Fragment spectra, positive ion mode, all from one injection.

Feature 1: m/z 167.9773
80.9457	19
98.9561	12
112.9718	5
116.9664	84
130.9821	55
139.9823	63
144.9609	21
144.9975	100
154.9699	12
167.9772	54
Reads as inorganic or metal-containing ion. RT = 181 s

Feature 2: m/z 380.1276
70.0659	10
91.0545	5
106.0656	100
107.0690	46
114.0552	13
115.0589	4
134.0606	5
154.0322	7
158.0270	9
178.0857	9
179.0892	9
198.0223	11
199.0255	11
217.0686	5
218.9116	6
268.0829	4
Best ion formula, uncertain: C17H22N3O5S+. RT = 181 s.
Peak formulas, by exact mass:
- 70.0659: C4H8N+
- 91.0545: C7H7+
- 106.0656: C7H8N+
- 114.0552: C5H8NO2+
- 134.0606: C8H8NO+
- 154.0322: C7H8NOS+
- 158.0270: C6H8NO2S+
- 178.0857: C10H12NO2+
- 179.0892: C11H15S+
- 198.0223: C8H8NO3S+
- 217.0686: C13H13OS+

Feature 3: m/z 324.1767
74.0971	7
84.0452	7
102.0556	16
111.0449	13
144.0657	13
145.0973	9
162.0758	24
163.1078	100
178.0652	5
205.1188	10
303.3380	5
C12H26N3O7+; most likely C12H25N3O7 as [M+H]+. No structure assigned. Likely class: Organooxygen compounds. RT = 182 s.
Possible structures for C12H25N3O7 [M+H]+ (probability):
- 4-O-(6-Amino-6-deoxy-glucopyranosyl)-2-deoxy-streptamine, NCC1OC(OC2C(N)CC(N)C(O)C2O)C(O)C(O)C1O, p=0.27
- Paromamine, NC1CC(N)C(OC2OC(CO)C(O)C(O)C2N)C(O)C1O, p=0.21
- Tobramycin, fragment AB or degraded, NC1CC(N)C(OC2OC(CO)C(O)C(N)C2O)C(O)C1O, p=0.10
- none of these, p=0.42
Peak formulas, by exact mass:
- 74.0971: C4H12N+
- 84.0452: C4H6NO+
- 102.0556: C4H8NO2+
- 111.0449: C6H7O2+
- 144.0657: C6H10NO3+
- 145.0973: C6H13N2O2+
- 162.0758: C6H12NO4+
- 163.1078: C6H15N2O3+
- 205.1188: C8H17N2O4+

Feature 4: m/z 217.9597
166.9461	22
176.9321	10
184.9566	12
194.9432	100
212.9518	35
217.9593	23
Reads as inorganic or metal-containing ion. RT = 182 s

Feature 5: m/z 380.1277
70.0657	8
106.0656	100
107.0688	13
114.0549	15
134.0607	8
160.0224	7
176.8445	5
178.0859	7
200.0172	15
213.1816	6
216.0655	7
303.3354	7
Best ion formula, uncertain: C17H22N3O5S+. RT = 183 s.
Peak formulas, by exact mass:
- 70.0657: C4H8N+
- 106.0656: C7H8N+
- 114.0549: C5H8NO2+
- 134.0607: C8H8NO+
- 160.0224: C9H6NS+
- 178.0859: C10H12NO2+
- 200.0172: C11H6NOS+

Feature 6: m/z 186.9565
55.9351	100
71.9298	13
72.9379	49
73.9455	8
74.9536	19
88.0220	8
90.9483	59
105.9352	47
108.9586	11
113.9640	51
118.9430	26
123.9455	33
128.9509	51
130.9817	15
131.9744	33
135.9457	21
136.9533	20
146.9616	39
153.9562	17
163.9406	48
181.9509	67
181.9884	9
Reads as inorganic or metal-containing ion. RT = 183 s

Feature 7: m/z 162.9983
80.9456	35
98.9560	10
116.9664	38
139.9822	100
Reads as inorganic or metal-containing ion. RT = 184 s

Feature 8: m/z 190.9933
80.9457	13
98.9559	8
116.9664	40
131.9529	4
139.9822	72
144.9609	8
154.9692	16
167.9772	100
Reads as inorganic or metal-containing ion. RT = 184 s

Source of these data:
Acquired on: Q Exactive HF
Preparation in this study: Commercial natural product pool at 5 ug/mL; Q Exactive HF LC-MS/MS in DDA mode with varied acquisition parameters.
Sample metadata: method: DDA, monoisotopic selection off; material: commercial natural products pool; dose: 5 ug/mL
Title: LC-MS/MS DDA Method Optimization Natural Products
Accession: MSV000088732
